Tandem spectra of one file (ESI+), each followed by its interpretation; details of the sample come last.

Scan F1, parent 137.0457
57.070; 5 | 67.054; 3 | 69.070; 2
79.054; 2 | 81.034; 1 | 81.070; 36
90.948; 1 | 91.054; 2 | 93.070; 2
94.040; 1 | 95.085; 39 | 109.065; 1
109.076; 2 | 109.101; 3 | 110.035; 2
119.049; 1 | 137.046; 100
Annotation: Likely formula C5H4N4O ([M+H]+, ion C5H5N4O+). Elutes at 3.4 min.

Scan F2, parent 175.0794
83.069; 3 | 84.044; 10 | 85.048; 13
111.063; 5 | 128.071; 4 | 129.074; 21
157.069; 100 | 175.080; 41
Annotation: Ion formula C7H12NO4+; adduct and structure open. The selected precursor is its M+1 isotope peak. Elutes at 3.5 min.

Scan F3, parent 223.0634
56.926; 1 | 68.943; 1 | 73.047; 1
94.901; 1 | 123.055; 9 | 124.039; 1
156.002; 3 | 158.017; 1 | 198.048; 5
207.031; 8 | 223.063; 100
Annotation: Likely siloxane background ion. This scan alone may not settle the call. Estimated probability 0.93. Elutes at 3.5 min.

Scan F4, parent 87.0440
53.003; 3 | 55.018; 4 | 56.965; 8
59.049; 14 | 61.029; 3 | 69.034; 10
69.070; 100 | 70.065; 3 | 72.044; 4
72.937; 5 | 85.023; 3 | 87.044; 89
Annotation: Ion formula C4H7O2+; adduct and structure open. This scan alone may not settle the call. Elutes at 3.5 min.

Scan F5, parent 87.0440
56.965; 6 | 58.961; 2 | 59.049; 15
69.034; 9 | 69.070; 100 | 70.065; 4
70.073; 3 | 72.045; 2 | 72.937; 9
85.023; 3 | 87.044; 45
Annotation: Ion formula C4H7O2+; adduct and structure open. This scan alone may not settle the call. Elutes at 3.4 min.

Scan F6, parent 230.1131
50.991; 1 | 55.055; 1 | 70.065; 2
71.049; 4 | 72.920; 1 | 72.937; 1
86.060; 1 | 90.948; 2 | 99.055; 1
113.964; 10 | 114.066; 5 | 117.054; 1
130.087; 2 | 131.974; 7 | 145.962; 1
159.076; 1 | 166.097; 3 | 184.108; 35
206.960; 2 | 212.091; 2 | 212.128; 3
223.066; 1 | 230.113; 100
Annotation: Best ion formula, uncertain: C9H16N3O4+. Estimated probability 0.51. Elutes at 3.5 min.
Annotated peaks: m/z 230.113 precursor; m/z 184.108 C8H14N3O2+ loss of CH2O2; m/z 166.097 C8H12N3O+ loss of CH2O2 + H2O; m/z 159.076 C6H11N2O3+ loss of C3H5NO; m/z 130.087 C6H12NO2+ loss of C3H4N2O2; m/z 114.066 C4H8N3O+ loss of C5H8O3; m/z 71.049 C4H7O+ loss of C5H9N3O3; m/z 70.065 C4H8N+ loss of C5H8N2O4

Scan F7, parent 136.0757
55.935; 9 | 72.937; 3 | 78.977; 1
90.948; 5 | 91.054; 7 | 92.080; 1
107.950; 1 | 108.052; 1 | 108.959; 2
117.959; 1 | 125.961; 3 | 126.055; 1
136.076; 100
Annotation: Best ion formula, uncertain: C8H10NO+. Elutes at 3.4 min.

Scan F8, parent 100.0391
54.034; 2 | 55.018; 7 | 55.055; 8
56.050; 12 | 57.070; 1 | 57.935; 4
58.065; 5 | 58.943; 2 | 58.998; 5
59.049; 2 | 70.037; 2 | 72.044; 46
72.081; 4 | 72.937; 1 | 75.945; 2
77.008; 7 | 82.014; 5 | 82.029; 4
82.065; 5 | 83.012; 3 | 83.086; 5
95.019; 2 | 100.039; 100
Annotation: Ion formula C4H6NO2+; adduct and structure open. This scan alone may not settle the call. Estimated probability 0.98. Elutes at 3.4 min.
Annotated peaks: m/z 100.039 precursor; m/z 83.012 C4H3O2+ loss of NH3; m/z 82.029 C4H4NO+ loss of H2O; m/z 72.044 C3H6NO+ loss of CO; m/z 56.050 C3H6N+ loss of CO2; m/z 55.018 C3H3O+ loss of CH3NO; m/z 54.034 C3H4N+ loss of CH2O2
Chance of each structure for C4H5NO2 [M+H]+: Succinimide, O=C1CCC(=O)N1 (0.10); not listed (0.90)

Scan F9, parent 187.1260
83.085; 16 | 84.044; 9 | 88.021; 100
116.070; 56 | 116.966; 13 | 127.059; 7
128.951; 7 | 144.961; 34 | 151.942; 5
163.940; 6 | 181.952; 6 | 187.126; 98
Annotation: Best ion formula, uncertain: C9H19N2S+. This spectrum alone may not be enough to confirm it. Estimated probability 0.76. Elutes at 3.5 min.
Annotated peaks: m/z 187.126 precursor; m/z 88.021 C3H6NS+ loss of C6H13N; m/z 83.085 C6H11+ loss of C3H8N2S
Chance of each structure for C9H18N2S [M+H]+: 3-cyclohexyl-1,1-dimethylthiourea, CN(C)C(=S)NC1CCCCC1 (0.51); not listed (0.49)

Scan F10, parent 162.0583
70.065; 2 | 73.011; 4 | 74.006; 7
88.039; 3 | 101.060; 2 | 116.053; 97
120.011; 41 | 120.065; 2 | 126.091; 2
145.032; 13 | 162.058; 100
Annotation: [M+H]+ of C6H11NO2S; best candidate, uncertain: S-allyl-L-cysteine, C=CCSCC(N)C(=O)O. Likely class: Carboxylic acids and derivatives. Estimated probability 0.58. Elutes at 3.5 min.
Annotated peaks: m/z 162.058 precursor; m/z 145.032 C6H9O2S+ loss of NH3; m/z 120.011 C3H6NO2S+ loss of C3H6; m/z 116.053 C5H10NS+ loss of CH2O2; m/z 74.006 C2H4NS+ loss of C4H8O2; m/z 73.011 C3H5S+ loss of C3H7NO2
Chance of each structure for C6H11NO2S [M+H]+: S-allyl-L-cysteine, C=CCSCC(N)C(=O)O (0.58); 6-methylthiomorpholine-3-carboxylic acid, CC1CNC(C(=O)O)CS1 (0.05); 5-methylthiomorpholine-3-carboxylic acid, CC1CSCC(C(=O)O)N1 (0.03); not listed (0.34)

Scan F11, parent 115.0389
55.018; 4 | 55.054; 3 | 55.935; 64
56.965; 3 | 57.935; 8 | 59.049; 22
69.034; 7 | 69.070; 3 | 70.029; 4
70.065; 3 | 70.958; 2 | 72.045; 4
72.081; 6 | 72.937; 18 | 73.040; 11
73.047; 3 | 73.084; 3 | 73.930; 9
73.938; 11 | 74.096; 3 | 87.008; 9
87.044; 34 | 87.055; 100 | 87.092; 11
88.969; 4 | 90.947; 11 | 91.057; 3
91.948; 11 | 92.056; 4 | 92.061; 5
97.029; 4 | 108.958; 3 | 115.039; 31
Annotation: Ion formula C5H7O3+; adduct and structure open. This scan alone may not settle the call. Some main peaks are unassigned, so the spectrum may be mixed. Elutes at 3.4 min.

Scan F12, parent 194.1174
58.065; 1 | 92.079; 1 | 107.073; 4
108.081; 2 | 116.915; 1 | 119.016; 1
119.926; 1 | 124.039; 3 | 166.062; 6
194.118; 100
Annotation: Ion formula C11H16NO2+; adduct and structure open. Estimated probability 0.98. Elutes at 3.4 min.
Annotated peaks: m/z 194.118 precursor; m/z 124.039 C6H6NO2+ loss of C5H10; m/z 108.081 C7H10N+ loss of C4H6O2; m/z 107.073 C7H9N+•; m/z 58.065 C3H8N+ loss of C8H8O2

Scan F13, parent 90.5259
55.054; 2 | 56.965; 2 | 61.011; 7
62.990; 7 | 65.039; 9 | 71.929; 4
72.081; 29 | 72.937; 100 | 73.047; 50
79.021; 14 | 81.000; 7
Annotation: Unassigned. Elutes at 3.5 min.

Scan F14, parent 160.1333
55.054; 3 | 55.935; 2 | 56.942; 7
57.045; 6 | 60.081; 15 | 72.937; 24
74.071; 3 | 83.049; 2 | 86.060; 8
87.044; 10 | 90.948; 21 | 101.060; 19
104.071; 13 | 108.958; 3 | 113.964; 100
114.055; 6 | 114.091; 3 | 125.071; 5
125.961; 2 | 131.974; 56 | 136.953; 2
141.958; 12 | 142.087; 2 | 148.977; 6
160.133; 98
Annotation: Best ion formula, uncertain: C8H18NO2+. Elutes at 3.5 min.

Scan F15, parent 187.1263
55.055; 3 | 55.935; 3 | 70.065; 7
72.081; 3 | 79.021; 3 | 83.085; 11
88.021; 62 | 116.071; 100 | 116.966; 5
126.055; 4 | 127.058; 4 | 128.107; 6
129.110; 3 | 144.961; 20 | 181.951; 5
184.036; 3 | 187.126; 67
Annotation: Best ion formula, uncertain: C9H19N2S+. This scan alone may not settle the call. Elutes at 3.4 min.

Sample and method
Sample origin: Homo sapiens
Material: stool
Method: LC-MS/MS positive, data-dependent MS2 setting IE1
Extract: lyophilized
Treatment: vegan diet
Data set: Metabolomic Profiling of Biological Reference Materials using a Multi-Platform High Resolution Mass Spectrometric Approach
